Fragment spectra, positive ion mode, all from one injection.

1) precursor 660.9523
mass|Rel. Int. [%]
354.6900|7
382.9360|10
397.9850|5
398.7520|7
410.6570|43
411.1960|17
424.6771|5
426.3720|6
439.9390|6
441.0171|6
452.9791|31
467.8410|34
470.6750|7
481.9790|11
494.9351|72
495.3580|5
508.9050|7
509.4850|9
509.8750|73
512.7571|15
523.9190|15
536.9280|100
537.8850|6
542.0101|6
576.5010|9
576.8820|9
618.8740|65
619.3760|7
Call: Reads as inorganic or metal-containing ion. Estimated probability 0.65. Eluted at 26.5 min.

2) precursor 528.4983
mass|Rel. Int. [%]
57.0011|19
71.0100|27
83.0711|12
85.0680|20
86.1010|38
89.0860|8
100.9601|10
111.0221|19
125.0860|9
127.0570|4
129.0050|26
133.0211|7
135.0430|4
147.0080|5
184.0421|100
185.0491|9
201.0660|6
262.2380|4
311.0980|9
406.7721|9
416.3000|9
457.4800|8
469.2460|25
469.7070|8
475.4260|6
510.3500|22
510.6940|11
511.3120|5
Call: Ion formula probably C32H66NO4+. Eluted at 26.6 min.

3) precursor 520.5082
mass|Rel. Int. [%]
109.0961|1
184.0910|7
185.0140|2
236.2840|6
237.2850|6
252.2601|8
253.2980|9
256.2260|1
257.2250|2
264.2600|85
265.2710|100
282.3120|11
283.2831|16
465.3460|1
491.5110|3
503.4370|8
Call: The ion is C34H66NO2+. This scan alone may not settle the call. Much of the strong signal is not assigned to this ion. Eluted at 26.6 min.

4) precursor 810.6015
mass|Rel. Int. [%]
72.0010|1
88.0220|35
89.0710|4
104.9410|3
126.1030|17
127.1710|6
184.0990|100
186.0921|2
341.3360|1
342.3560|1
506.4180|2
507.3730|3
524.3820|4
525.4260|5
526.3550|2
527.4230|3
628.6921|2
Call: Ion formula probably C46H85NO8P+. Much of the strong signal is not assigned to this ion. Eluted at 26.5 min.

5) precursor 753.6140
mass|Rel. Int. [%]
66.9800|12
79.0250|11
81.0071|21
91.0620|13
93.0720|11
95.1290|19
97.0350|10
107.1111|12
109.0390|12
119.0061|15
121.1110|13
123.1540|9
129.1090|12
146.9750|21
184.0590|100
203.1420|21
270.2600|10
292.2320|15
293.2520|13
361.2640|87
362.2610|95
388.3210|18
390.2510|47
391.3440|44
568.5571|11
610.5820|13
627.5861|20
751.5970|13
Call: Unassigned. Eluted at 26.6 min.

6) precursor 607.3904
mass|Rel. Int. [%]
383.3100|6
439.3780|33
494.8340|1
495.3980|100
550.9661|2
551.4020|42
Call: Likely formula C38H55O4P ([M+H]+, ion C38H56O4P+). This scan alone may not settle the call. Estimated probability 0.79. Eluted at 26.6 min.
Possible structures for C38H55O4P [M+H]+ (probability): CC(C)(C)c1ccc(OP(=O)(Oc2ccc(C(C)(C)C)cc2C(C)(C)C)Oc2ccc(C(C)(C)C)cc2C(C)(C)C)cc1 (in silico) (11%); (2-tert-butylphenyl) bis(2,4-ditert-butylphenyl) phosphate, CC(C)(C)c1ccc(OP(=O)(Oc2ccccc2C(C)(C)C)Oc2ccc(C(C)(C)C)cc2C(C)(C)C)c(C(C)(C)C)c1 (3%); other (86%)
Annotated peaks: m/z 495.3980 C37H51+

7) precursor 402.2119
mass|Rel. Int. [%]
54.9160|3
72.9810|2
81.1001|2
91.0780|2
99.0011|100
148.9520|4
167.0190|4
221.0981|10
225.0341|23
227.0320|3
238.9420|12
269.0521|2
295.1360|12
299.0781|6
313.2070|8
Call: Reads as siloxane background ion. This scan alone may not settle the call. Estimated probability 0.93. Eluted at 26.6 min.

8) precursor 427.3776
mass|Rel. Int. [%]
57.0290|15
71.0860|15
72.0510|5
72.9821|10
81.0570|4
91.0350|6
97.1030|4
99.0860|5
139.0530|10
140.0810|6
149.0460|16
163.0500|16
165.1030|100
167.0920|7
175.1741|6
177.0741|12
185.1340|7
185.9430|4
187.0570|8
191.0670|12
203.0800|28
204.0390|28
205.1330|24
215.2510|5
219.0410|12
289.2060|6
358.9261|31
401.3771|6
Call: Ion formula probably C26H51O4+. This scan alone may not settle the call. Much of the strong signal is not assigned to this ion. Eluted at 26.5 min.

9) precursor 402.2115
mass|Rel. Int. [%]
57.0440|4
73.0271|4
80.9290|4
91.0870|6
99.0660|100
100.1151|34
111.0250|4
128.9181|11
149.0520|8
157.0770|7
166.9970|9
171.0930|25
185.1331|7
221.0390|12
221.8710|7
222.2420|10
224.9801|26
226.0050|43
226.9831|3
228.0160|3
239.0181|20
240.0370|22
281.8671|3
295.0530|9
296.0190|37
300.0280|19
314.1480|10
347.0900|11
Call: Reads as siloxane background ion. This scan alone may not settle the call. Estimated probability 0.93. Eluted at 26.6 min.

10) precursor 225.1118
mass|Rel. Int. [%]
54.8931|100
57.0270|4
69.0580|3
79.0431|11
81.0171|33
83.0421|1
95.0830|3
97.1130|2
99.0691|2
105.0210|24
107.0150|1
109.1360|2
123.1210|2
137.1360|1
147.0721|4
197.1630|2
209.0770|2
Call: The ion is C12H17O4+. This scan alone may not settle the call. Much of the strong signal is not assigned to this ion. Eluted at 26.6 min.

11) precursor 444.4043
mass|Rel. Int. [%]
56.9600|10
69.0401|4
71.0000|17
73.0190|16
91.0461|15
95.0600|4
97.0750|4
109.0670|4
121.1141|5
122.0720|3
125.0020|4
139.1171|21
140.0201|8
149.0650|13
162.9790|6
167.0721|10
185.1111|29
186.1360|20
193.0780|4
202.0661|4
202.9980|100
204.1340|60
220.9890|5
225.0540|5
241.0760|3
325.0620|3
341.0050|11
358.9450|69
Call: Ion formula probably C26H54NO4+. Much of the strong signal is not assigned to this ion. Eluted at 26.5 min.

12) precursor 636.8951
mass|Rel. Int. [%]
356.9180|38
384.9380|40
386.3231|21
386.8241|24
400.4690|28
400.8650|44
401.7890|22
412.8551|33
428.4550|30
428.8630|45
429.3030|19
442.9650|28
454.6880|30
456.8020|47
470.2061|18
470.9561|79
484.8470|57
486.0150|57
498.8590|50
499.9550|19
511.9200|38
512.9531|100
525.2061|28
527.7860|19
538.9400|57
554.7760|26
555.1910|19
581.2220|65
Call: Reads as inorganic or metal-containing ion. Estimated probability 0.65. Eluted at 26.6 min.

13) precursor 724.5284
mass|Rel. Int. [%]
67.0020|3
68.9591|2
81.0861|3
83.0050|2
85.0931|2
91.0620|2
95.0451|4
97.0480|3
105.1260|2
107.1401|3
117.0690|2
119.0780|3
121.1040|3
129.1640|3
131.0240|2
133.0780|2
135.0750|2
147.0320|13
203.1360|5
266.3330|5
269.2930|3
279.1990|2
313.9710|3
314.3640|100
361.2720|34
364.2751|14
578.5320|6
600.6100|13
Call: Ion formula probably C41H75NO7P+. Much of the strong signal is not assigned to this ion. Eluted at 26.5 min.

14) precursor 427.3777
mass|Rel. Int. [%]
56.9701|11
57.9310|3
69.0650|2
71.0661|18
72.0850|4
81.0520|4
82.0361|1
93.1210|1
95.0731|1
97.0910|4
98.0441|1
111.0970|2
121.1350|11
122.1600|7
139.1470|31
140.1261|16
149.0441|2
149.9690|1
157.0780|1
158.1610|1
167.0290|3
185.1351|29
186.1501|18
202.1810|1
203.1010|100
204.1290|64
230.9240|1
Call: The ion is C26H51O4+. This scan alone may not settle the call. Much of the strong signal is not assigned to this ion. Eluted at 26.5 min.

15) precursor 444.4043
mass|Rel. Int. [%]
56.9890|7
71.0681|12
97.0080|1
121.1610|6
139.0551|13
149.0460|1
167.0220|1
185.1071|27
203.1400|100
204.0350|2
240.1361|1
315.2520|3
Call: Ion formula probably C26H54NO4+. This scan alone may not settle the call. Much of the strong signal is not assigned to this ion. Eluted at 26.5 min.

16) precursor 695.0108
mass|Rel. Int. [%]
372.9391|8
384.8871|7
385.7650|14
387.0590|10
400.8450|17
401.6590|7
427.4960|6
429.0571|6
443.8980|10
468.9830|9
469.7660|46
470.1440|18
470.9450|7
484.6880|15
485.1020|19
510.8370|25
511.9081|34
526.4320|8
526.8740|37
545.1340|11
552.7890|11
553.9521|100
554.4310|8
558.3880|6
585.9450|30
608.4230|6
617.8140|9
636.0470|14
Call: Reads as inorganic or metal-containing ion. Estimated probability 0.65. Eluted at 26.6 min.

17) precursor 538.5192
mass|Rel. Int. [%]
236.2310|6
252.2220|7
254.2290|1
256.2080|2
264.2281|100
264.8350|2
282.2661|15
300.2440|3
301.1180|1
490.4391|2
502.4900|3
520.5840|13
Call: The ion is C34H68NO3+. This scan alone may not settle the call. Much of the strong signal is not assigned to this ion. Eluted at 26.6 min.

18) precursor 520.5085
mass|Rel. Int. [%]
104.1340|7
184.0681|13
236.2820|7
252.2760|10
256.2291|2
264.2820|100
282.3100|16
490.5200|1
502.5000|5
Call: The ion is C34H66NO2+. This scan alone may not settle the call. Eluted at 26.6 min.

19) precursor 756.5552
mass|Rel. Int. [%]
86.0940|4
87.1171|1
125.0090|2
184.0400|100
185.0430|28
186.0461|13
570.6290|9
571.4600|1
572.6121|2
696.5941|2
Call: Ion formula probably C42H79NO8P+. This scan alone may not settle the call. Eluted at 26.5 min.

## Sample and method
Species: Homo sapiens
Instrument: Orbitrap Eclipse
Material: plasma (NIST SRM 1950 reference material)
Method: MS/MS in quadrupole linear ion trap
Dataset: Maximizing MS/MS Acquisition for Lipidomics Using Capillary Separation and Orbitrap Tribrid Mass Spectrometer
